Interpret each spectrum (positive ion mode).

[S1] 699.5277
699.527, 100 = C36H75O12+ precursor / 177.089, 52 = C11H13O2+ / 377.193, 48 / 285.277, 38 = C18H37O2+ / 133.087, 32 = C6H13O3+ / 329.302, 28 = C20H41O3+ / 503.304, 24 = C22H47O12+ (C14H28 lost) / 177.107, 23 / 105.032, 23 = C7H5O+ / 163.075, 20 = C10H11O2+
Assignment: Best ion formula, uncertain: C36H75O12+. It comes off at 7.3 min.
Possible structures for C36H74O12 [M+H]+ (probability): CCCCCCCCCCCCCCOCCOCCOCCOCCOCCOCCOCCOCCOCCOCCOCCO, p=20%; CCCCCCCCCCCCOC(C)C(C)OCCOCCOCCOCCOCCOCCOCCOCCOCCOCCO, p=4%; CCCCCCCCCCCCOCCC(C)OCCOCCOCCOCCOCCOCCOCCOCCOCCOCCO, p=3%; not listed, p=73%

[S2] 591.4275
411.362, 100 = C29H47O+ (C6H12O6 lost) / 412.365, 43 / 591.424, 19 = C35H59O7+ precursor / 429.371, 17 = C29H49O2+ (C6H10O5 lost) / 430.376, 13 / 171.108, 10 / 365.129, 9 / 575.372, 8 / 93.071, 8 = C7H9+ / 97.094, 8
Assignment: Best ion formula, uncertain: C35H59O7+. It comes off at 7.3 min.

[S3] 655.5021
655.494, 100 = C34H71O11+ precursor / 177.112, 59 = C8H17O4+ / 133.085, 59 = C6H13O3+ / 285.276, 41 = C18H37O2+ / 161.114, 26 / 338.110, 25 / 329.303, 25 = C20H41O3+ / 337.107, 24 / 197.225, 20 = C14H29+ / 265.162, 20 = C12H25O6+
Assignment: Likely formula C34H70O11 ([M+H]+, ion C34H71O11+). It comes off at 7.3 min.
Possible structures for C34H70O11 [M+H]+ (probability): CCCCCCCCCCCCCCOCCOCCOCCOCCOCCOCCOCCOCCOCCOCCO, p=38%; CCCCCCCCCCCOCC(C)OCC(C)OCC(C)OCCOCCOCCOCCOCCOCCOCCO, p=3%; not listed, p=59%

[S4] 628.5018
628.498, 100 = C32H70NO10+ precursor / 611.471, 42 = C32H67O10+ (NH3 lost) / 612.474, 16 / 329.307, 8 / 133.085, 6 = C6H13O3+ / 415.249, 6 = C18H39O10+ / 177.111, 5 = C8H17O4+ / 285.276, 5 = C18H37O2+ / 221.138, 5 = C10H21O5+ / 613.474, 4
Assignment: [M+NH4]+ of C32H66O10; a weak lead is CCCCCCCCCCCCCCOCCOCCOCCOCCOCCOCCOCCOCCOCCO or something close to it. Likely class: Organooxygen compounds. It comes off at 7.3 min.
Possible structures for C32H66O10 [M+NH4]+ (probability): CCCCCCCCCCCCCCOCCOCCOCCOCCOCCOCCOCCOCCOCCO, p=51%; not listed, p=49%

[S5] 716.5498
716.549, 100 = C36H78NO12+ precursor / 177.090, 54 = C11H13O2+ / 699.519, 27 = C36H75O12+ (NH3 lost) / 377.190, 22 / 700.531, 19 / 378.197, 18 / 337.114, 14 / 503.308, 12 = C22H47O12+ / 105.032, 11 = C7H5O+ / 577.295, 11
Assignment: Likely formula C36H74O12 ([M+NH4]+, ion C36H78NO12+). This scan alone may not settle the call. It comes off at 7.3 min.
Possible structures for C36H74O12 [M+NH4]+ (probability): CCCCCCCCCCCCCCOCCOCCOCCOCCOCCOCCOCCOCCOCCOCCOCCO, p=27%; not listed, p=73%

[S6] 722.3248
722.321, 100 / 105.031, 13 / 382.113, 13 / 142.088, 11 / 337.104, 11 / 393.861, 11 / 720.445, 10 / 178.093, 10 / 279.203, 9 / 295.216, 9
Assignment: Best ion formula, uncertain: C38H50NaO12+. The selected precursor is its M+1 isotope peak. It comes off at 7.3 min.

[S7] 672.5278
672.526, 100 = C34H74NO11+ precursor / 655.495, 26 = C34H71O11+ (NH3 lost) / 656.501, 10 / 221.136, 7 = C10H21O5+ / 177.111, 6 = C8H17O4+ / 611.477, 4 = C32H67O10+ (C2H7NO lost) / 285.278, 4 = C18H37O2+ / 459.278, 4 = C20H43O11+ / 657.508, 3 / 329.306, 3
Assignment: Best ion formula, uncertain: C34H74NO11+. This ion alone may not settle the call. It comes off at 7.3 min.

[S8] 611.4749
611.469, 100 = C32H67O10+ precursor / 177.112, 77 = C8H17O4+ / 133.084, 49 = C6H13O3+ / 241.250, 44 = C16H33O+ / 329.302, 43 = C20H41O3+ / 285.278, 40 = C18H37O2+ / 221.137, 24 = C10H21O5+ / 265.158, 22 = C19H21O+ / 161.113, 20 / 309.186, 20
Assignment: Best ion formula, uncertain: C32H67O10+. It comes off at 7.3 min.
Possible structures for C32H66O10 [M+H]+ (probability): CCCCCCCCCCCCCCOCCOCCOCCOCCOCCOCCOCCOCCOCCO, p=37%; CCCCCCCCCCCCOCCCCOCCOCCOCCOCCOCCOCCOCCOCCO, p=8%; CC(C)(C)OCCCCCCCCCCCCOCCOCCOCCOCCOCCOCCOCCOCCO, p=6%; CCCCCCCCCCCCOCCC(C)OCCOCCOCCOCCOCCOCCOCCOCCO, p=4%; not listed, p=45%

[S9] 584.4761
584.472, 100 = C30H66NO9+ precursor / 567.445, 56 = C30H63O9+ (NH3 lost) / 568.448, 19 / 371.227, 10 = C16H35O9+ / 329.303, 7 / 133.085, 7 = C6H13O3+ / 177.111, 6 = C8H17O4+ / 285.278, 6 = C18H37O2+ / 221.136, 6 = C10H21O5+ / 569.452, 5
Assignment: [M+NH4]+ of C30H62O9; a weak lead is CCCCCCCCCCCCCCOCCOCCOCCOCCOCCOCCOCCOCCO or something close to it. Likely class: Organooxygen compounds. It comes off at 7.3 min.
Possible structures for C30H62O9 [M+NH4]+ (probability): CCCCCCCCCCCCCCOCCOCCOCCOCCOCCOCCOCCOCCO, p=54%; not listed, p=46%

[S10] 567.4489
567.444, 100 = C30H63O9+ precursor / 133.085, 94 = C6H13O3+ / 177.111, 72 = C8H17O4+ / 285.277, 52 = C18H37O2+ / 329.303, 50 = C20H41O3+ / 371.222, 44 = C16H35O9+ (C14H28 lost) / 221.136, 28 = C10H21O5+ / 327.203, 24 = C14H31O8+ / 369.150, 23 / 197.226, 19 = C14H29+
Assignment: Likely formula C30H62O9 ([M+H]+, ion C30H63O9+). It comes off at 7.3 min.
Possible structures for C30H62O9 [M+H]+ (probability): CCCCCCCCCCCCCCOCCOCCOCCOCCOCCOCCOCCOCCO, p=38%; CC(C)(C)OCCCCCCCCCCCCOCCOCCOCCOCCOCCOCCOCCO, p=4%; not listed, p=58%

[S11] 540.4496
523.419, 100 = C28H59O8+ (NH3 lost) / 540.445, 71 = C28H62NO8+ precursor / 524.421, 29 / 133.085, 19 / 177.111, 16 / 327.200, 15 = C14H31O8+ / 285.277, 9 = C18H37O2+ / 329.304, 8 / 221.137, 6 / 525.424, 5
Assignment: [M+NH4]+ of C28H58O8; a weak lead is CCCCCCCCCCCCCCOCCOCCOCCOCCOCCOCCOCCO or something close to it. Likely class: Organooxygen compounds. It comes off at 7.3 min.
Possible structures for C28H58O8 [M+NH4]+ (probability): CCCCCCCCCCCCCCOCCOCCOCCOCCOCCOCCOCCO, p=65%; not listed, p=35%

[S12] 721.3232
721.320, 100 = C38H50NaO12+ precursor / 177.090, 11 = C11H13O2+ / 105.033, 7 = C7H5O+ / 178.092, 4 / 378.198, 2 / 717.359, 2 / 111.043, 2 = C6H7O2+ / 377.192, 2 / 718.369, 2 / 379.203, 1
Assignment: Likely formula C38H50O12 ([M+Na]+, ion C38H50NaO12+). It comes off at 7.3 min.

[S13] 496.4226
479.393, 100 = C26H55O7+ (NH3 lost) / 480.396, 26 / 496.419, 20 = C26H58NO7+ precursor / 283.174, 15 = C12H27O7+ / 133.085, 11 / 285.277, 9 / 177.111, 9 / 329.302, 5 / 481.400, 4 / 239.149, 3
Assignment: [M+NH4]+ of C26H54O7; a weak lead is 3,6,9,12,15,18-Hexaoxadotriacontan-1-ol, CCCCCCCCCCCCCCOCCOCCOCCOCCOCCOCCO or something close to it. Likely class: Organooxygen compounds. It comes off at 7.3 min.
Possible structures for C26H54O7 [M+NH4]+ (probability): 3,6,9,12,15,18-Hexaoxadotriacontan-1-ol, CCCCCCCCCCCCCCOCCOCCOCCOCCOCCOCCO, p=66%; not listed, p=34%

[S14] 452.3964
435.367, 100 = C24H51O6+ (NH3 lost) / 239.148, 29 = C10H23O6+ / 436.370, 21 / 133.086, 13 / 177.111, 9 / 285.278, 5 / 452.393, 4 = C24H54NO6+ precursor / 437.371, 3 / 221.136, 3 / 329.303, 3
Assignment: [M+NH4]+ of C24H50O6; a weak lead is CCCCCCCCCCCCCCOCCOCCOCCOCCOCCO or something close to it. Likely class: Organooxygen compounds. It comes off at 7.4 min.
Possible structures for C24H50O6 [M+NH4]+ (probability): CCCCCCCCCCCCCCOCCOCCOCCOCCOCCO, p=65%; not listed, p=35%

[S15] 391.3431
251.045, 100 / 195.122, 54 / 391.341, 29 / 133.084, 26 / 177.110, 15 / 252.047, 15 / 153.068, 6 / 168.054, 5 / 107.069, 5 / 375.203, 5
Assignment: Likely formula C22H46O5 ([M+H]+, ion C22H47O5+). It comes off at 7.4 min.

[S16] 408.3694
391.340, 100 = C22H47O5+ (NH3 lost) / 251.045, 82 / 195.122, 28 = C8H19O5+ / 392.344, 22 / 252.049, 11 / 133.086, 8 / 151.094, 7 = C6H15O4+ / 177.111, 5 / 197.225, 5 = C14H29+ / 285.279, 5
Assignment: Likely formula C22H46O5 ([M+NH4]+, ion C22H50NO5+). Likely class: Organooxygen compounds. It comes off at 7.4 min.
Possible structures for C22H46O5 [M+NH4]+ (probability): 2-[2-[2-(2-tetradecoxyethoxy)ethoxy]ethoxy]ethanol, CCCCCCCCCCCCCCOCCOCCOCCOCCO, p=41%; not listed, p=59%

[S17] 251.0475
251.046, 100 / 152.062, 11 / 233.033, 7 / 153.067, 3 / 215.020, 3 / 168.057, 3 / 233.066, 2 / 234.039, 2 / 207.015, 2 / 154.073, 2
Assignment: Best ion formula, uncertain: C12H12O4P+. It comes off at 7.4 min.

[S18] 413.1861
413.185, 100 = C22H31NaO4P+ precursor / 273.027, 69 = C12H11NaO4P+ (C10H20 lost) / 274.031, 17 / 291.033, 9 / 177.092, 7 / 369.289, 5 / 253.055, 5 / 408.949, 4 / 97.060, 4 = C4H10NaO+ / 151.107, 4 = C8H16NaO+
Assignment: [M+Na]+ of C22H31O4P; best candidate, uncertain: Isodecyl diphenyl phosphate, CC(C)CCCCCCCOP(=O)(Oc1ccccc1)Oc1ccccc1. It comes off at 7.4 min.
Possible structures for C22H31O4P [M+Na]+ (probability): Isodecyl diphenyl phosphate, CC(C)CCCCCCCOP(=O)(Oc1ccccc1)Oc1ccccc1, p=52%; not listed, p=48%

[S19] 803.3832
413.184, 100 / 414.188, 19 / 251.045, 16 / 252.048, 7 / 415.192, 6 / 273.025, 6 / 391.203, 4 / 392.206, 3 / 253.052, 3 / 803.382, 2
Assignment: Best ion formula, uncertain: C44H62NaO8P2+. It comes off at 7.5 min.

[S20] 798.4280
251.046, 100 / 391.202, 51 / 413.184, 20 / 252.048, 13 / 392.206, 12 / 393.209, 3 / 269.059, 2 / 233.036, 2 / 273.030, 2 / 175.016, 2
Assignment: [2M+NH4]+ of C22H31O4P; a weak lead is Isodecyl diphenyl phosphate, CC(C)CCCCCCCOP(=O)(Oc1ccccc1)Oc1ccccc1 or something close to it. This ion alone may not settle the call. It comes off at 7.5 min.

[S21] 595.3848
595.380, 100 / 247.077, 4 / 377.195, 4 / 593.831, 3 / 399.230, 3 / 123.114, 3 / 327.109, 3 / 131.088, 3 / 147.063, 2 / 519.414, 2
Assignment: Best ion formula, uncertain: C31H56NaO9+. This ion alone may not settle the call. It comes off at 7.6 min.

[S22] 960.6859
960.680, 100 = C52H99NO12P+ precursor / 309.277, 59 = C20H37O2+ / 310.279, 18 / 135.077, 4 / 943.653, 4 = C52H96O12P+ (NH3 lost) / 957.611, 4 / 122.102, 4 / 146.095, 4 = C10H12N+ / 283.016, 4 / 359.151, 4
Assignment: Best ion formula, uncertain: C52H99NO12P+. This ion alone may not settle the call. It comes off at 7.6 min.

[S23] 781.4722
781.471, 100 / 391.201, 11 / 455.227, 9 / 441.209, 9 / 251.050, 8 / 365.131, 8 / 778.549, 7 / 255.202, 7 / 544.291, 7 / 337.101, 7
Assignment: Best ion formula, uncertain: C40H70NaO13+. This ion alone may not settle the call. It comes off at 7.6 min.

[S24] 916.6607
309.277, 100 = C20H37O2+ / 916.655, 99 = C50H95NO11P+ precursor / 789.993, 31 / 677.977, 23 / 565.961, 13 / 310.282, 12 / 899.628, 11 = C50H92O11P+ (NH3 lost) / 543.959, 9 / 247.931, 8 / 321.929, 8
Assignment: Best ion formula, uncertain: C50H95NO11P+. This ion alone may not settle the call. It comes off at 7.6 min.

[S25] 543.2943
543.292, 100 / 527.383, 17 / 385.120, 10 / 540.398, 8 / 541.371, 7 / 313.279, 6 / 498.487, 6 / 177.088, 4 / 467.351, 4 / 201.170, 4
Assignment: Best ion formula, uncertain: C29H44NaO8+. This ion alone may not settle the call. It comes off at 7.6 min.

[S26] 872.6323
872.629, 100 = C44H90NO15+ precursor / 309.278, 67 = C20H37O2+ / 310.283, 16 / 856.596, 6 = C43H86NO15+ (CH4 lost) / 311.282, 5 / 133.081, 5 / 335.289, 5 = C22H39O2+ / 855.591, 4 = C44H87O15+ (NH3 lost) / 109.100, 4 = C8H13+ / 97.101, 4 = C7H13+
Assignment: Likely formula C44H86O15 ([M+NH4]+, ion C44H90NO15+). This scan alone may not settle the call. It comes off at 7.6 min.
Possible structures for C44H86O15 [M+NH4]+ (probability): CCCCCCCCC=CCCCCCCCC(=O)OCCOCCOCCOCCOCCOCCOCCOCCOCCOCCOCCOCCOCCO (in silico), p=14%; not listed, p=86%

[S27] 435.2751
177.091, 100 = C11H13O2+ / 105.031, 38 = C7H5O+ / 313.237, 16 = C18H33O4+ (C7H6O2 lost) / 129.053, 15 = C6H9O3+ / 178.095, 11 / 419.339, 8 / 147.067, 8 / 239.138, 8 / 107.086, 7 = C8H11+ / 205.001, 7
Assignment: Best ion formula, uncertain: C25H39O6+. This ion alone may not settle the call. It comes off at 7.6 min.

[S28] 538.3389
199.168, 100 = C12H23O2+ / 177.090, 62 = C11H13O2+ / 377.194, 37 = C21H29O6+ (C8H19NO2 lost) / 105.033, 25 = C7H5O+ / 399.270, 14 = C22H39O6+ (C7H9NO2 lost) / 200.168, 14 / 385.118, 13 / 155.114, 11 / 204.159, 11 = C10H22NO3+ / 99.039, 10
Assignment: Likely formula C29H44O8 ([M+NH4]+, ion C29H48NO8+). This scan alone may not settle the call. It comes off at 7.6 min.

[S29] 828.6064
828.603, 100 = C42H86NO14+ precursor / 309.277, 88 = C20H37O2+ / 310.282, 14 / 811.575, 10 = C42H83O14+ (NH3 lost) / 812.580, 8 / 813.577, 5 / 353.211, 5 = C23H29O3+ / 174.155, 5 / 231.196, 4 / 427.356, 4 = C29H47O2+
Assignment: Likely formula C42H82O14 ([M+NH4]+, ion C42H86NO14+). This scan alone may not settle the call. It comes off at 7.6 min.
Possible structures for C42H82O14 [M+NH4]+ (probability): CCCCCCCCC=CCCCCCCCC(=O)OCCOCCOCCOCCOCCOCCOCCOCCOCCOCCOCCOCCO, p=41%; CCCCCCCCC=CCCCCCCCC(=O)C(O)COCCOCCOCCOCCOCCOCCOCCOCCOCCOCCOCCO, p=3%; not listed, p=56%

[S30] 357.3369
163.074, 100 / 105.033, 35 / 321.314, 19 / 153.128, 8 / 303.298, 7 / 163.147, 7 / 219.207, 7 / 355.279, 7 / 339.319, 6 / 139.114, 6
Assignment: Best ion formula, uncertain: C22H45O3+. This scan alone may not settle the call. It comes off at 7.6 min.

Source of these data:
Organism: Homo sapiens
MS platform: maXis
Material: skin swab
Study: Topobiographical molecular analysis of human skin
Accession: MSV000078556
